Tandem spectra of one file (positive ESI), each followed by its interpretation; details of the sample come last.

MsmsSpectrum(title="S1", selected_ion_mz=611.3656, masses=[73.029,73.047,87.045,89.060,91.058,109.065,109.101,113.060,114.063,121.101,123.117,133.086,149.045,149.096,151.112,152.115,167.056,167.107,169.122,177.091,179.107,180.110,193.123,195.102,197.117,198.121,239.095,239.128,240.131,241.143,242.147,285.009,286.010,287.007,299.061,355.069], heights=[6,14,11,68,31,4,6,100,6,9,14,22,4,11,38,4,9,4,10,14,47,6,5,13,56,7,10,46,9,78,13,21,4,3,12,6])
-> By mass alone: 89.060 C4H9O2+, 87.045 C4H7O2+, 73.029 C3H5O2+. Retention time: 8.4 min.

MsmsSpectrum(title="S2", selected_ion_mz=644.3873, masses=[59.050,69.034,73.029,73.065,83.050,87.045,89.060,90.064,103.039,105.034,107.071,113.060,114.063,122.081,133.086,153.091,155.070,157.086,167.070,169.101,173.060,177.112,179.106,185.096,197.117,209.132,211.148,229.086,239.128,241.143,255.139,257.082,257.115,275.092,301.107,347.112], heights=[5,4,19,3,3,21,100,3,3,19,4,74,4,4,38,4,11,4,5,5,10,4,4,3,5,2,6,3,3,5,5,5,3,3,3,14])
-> By mass alone: 89.060 C4H9O2+, 87.045 C4H7O2+, 73.029 C3H5O2+. Retention time: 8.4 min.

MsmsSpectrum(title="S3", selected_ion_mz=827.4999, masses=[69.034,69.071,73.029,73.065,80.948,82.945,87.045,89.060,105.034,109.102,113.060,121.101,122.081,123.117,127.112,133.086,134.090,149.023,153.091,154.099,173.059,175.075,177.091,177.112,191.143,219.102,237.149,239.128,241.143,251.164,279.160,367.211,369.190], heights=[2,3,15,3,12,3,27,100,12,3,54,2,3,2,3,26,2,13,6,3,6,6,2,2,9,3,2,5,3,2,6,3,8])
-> By mass alone: 89.060 C4H9O2+, 87.045 C4H7O2+, 73.029 C3H5O2+. Retention time: 8.4 min.

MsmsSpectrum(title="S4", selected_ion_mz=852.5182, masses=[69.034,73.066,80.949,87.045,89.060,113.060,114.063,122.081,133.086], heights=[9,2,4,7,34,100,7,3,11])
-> By mass alone: 89.060 C4H9O2+, 87.045 C4H7O2+. Retention time: 8.4 min.

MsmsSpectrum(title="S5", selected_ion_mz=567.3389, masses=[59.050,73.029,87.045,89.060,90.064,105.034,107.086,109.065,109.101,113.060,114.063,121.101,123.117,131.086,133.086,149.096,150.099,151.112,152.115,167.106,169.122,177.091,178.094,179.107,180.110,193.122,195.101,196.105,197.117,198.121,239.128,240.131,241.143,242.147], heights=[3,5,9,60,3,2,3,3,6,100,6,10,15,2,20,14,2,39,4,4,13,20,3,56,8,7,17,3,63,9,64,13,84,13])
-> By mass alone: 89.060 C4H9O2+, 87.045 C4H7O2+, 73.029 C3H5O2+. Retention time: 8.4 min.

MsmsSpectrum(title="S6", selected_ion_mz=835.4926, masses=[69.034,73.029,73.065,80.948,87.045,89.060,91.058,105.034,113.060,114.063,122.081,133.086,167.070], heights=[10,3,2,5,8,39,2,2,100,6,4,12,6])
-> By mass alone: 89.060 C4H9O2+, 87.045 C4H7O2+. Retention time: 8.4 min.

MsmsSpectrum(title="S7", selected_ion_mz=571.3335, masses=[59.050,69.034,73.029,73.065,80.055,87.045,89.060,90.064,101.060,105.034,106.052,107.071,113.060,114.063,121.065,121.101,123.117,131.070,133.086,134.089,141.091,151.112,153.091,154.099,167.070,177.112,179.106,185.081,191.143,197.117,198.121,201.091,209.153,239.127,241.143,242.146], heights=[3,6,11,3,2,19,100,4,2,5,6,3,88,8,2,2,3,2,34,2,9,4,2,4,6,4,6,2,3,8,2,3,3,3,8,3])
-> Tentative composition C26H51O13+. (p = 0.61). Retention time: 8.4 min.
Fragment ions: m/z 241.143 C13H21O4+; m/z 197.117 C11H17O3+; m/z 179.106 C11H15O2+; m/z 177.112 C8H17O4+; m/z 167.070 C9H11O3+; m/z 141.091 C8H13O2+; m/z 113.060 C6H9O2+; m/z 105.034 C7H5O+; m/z 89.060 C4H9O2+; m/z 87.045 C4H7O2+; m/z 73.029 C3H5O2+; m/z 69.034 C4H5O+
Structure candidates for C26H50O13 [M+H]+, most likely first: C=C(C)C(=O)OCCOCCOCCOCCOCCOCCOCCOCCOCCOCCOCCO: 31%; something else: 69%

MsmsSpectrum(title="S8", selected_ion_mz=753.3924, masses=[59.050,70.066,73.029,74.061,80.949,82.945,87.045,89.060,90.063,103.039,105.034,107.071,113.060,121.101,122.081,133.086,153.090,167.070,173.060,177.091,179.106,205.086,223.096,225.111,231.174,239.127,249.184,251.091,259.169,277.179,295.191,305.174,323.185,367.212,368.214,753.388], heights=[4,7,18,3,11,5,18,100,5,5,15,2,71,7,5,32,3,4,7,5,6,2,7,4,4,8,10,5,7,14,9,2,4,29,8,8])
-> By mass alone: 122.081 C4H12NO3+, 103.039 C4H7O3+, 89.060 C4H9O2+, 87.045 C4H7O2+, 73.029 C3H5O2+, 70.066 C4H8N+. Ranked ion formulas (unconfirmed): C35H61O17+ (score 0.24, explains 92%). Retention time: 8.4 min.

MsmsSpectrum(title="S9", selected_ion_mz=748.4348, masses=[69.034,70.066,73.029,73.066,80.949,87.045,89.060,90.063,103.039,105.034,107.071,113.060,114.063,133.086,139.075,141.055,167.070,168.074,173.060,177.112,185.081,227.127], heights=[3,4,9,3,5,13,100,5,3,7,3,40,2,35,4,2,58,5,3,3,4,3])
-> By mass alone: 89.060 C4H9O2+, 87.045 C4H7O2+, 73.029 C3H5O2+. Retention time: 8.5 min.

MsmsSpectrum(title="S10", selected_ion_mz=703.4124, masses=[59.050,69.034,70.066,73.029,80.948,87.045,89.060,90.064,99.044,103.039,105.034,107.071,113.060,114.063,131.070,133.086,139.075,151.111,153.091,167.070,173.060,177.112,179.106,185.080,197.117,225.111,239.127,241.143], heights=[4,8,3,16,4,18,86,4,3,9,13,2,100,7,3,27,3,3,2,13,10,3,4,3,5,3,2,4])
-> Tentative composition C32H63O16+. (p = 0.61). Retention time: 8.4 min.
Fragment ions: m/z 241.143 C13H21O4+; m/z 197.117 C11H17O3+; m/z 167.070 C9H11O3+; m/z 113.060 C6H9O2+; m/z 105.034 C7H5O+; m/z 103.039 C4H7O3+; m/z 89.060 C4H9O2+; m/z 87.045 C4H7O2+; m/z 73.029 C3H5O2+; m/z 69.034 C4H5O+
Structure candidates for C32H62O16 [M+H]+, most likely first: C=C(C)C(=O)OCCOCCOCCOCCOCCOCCOCCOCCOCCOCCOCCOCCOCCOCCO: 32%; something else: 68%

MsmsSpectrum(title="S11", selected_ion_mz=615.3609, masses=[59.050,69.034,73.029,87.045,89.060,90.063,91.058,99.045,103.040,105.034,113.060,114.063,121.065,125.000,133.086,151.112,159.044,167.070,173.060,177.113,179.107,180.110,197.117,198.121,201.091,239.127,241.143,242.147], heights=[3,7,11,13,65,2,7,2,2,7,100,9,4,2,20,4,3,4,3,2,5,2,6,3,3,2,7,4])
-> By mass alone: 89.060 C4H9O2+, 87.045 C4H7O2+, 73.029 C3H5O2+. Retention time: 8.4 min.

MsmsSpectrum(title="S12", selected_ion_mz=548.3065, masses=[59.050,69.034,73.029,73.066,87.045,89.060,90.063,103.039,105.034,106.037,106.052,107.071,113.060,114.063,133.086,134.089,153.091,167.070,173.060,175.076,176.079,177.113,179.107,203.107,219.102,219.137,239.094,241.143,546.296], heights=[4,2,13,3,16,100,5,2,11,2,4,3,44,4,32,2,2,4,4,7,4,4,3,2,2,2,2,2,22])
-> By mass alone: 89.060 C4H9O2+, 87.045 C4H7O2+, 73.029 C3H5O2+. Ranked ion formulas (unconfirmed): C26H46NO11+ (score 0.29, explains 85%). Retention time: 8.4 min.

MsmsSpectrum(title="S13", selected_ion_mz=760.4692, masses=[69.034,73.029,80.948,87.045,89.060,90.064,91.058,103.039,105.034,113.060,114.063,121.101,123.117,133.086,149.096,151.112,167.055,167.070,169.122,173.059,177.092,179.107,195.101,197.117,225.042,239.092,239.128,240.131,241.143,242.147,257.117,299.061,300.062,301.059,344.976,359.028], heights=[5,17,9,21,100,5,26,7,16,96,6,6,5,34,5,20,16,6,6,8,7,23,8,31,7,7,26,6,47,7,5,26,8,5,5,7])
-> By mass alone: 103.039 C4H7O3+, 89.060 C4H9O2+, 87.045 C4H7O2+, 73.029 C3H5O2+. Retention time: 8.4 min.

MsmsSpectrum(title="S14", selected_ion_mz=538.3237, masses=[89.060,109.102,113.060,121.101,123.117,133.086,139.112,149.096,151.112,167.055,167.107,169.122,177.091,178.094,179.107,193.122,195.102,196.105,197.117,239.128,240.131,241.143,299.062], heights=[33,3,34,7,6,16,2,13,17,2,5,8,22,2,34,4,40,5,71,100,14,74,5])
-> By mass alone: 89.060 C4H9O2+. Ranked ion formulas (unconfirmed): C25H48NO11+ (score 0.26, explains 93%). Retention time: 8.4 min.

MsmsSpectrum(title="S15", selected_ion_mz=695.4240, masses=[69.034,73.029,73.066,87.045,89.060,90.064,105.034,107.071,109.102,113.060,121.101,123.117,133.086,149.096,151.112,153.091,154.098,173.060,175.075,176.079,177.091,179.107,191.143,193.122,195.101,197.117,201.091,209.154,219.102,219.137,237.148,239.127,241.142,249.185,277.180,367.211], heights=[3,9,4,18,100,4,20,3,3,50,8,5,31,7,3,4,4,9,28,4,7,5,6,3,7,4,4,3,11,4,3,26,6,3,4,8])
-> By mass alone: 89.060 C4H9O2+, 87.045 C4H7O2+, 73.029 C3H5O2+. Ranked ion formulas (unconfirmed): C34H63O14+ (score 0.11, explains 100%). Retention time: 8.4 min.

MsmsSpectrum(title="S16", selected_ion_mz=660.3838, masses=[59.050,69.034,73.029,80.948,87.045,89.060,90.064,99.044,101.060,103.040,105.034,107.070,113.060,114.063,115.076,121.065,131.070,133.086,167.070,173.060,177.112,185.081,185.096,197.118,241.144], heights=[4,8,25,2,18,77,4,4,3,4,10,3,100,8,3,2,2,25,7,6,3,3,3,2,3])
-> By mass alone: 89.060 C4H9O2+, 87.045 C4H7O2+, 73.029 C3H5O2+. Retention time: 8.4 min.

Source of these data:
Sample origin: Theonella swinhoei
MS platform: Q Exactive
Study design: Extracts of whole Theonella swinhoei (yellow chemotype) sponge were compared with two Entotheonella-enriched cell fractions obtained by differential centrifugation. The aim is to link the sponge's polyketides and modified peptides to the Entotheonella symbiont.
Sample metadata: strain: yellow chemotype
Project: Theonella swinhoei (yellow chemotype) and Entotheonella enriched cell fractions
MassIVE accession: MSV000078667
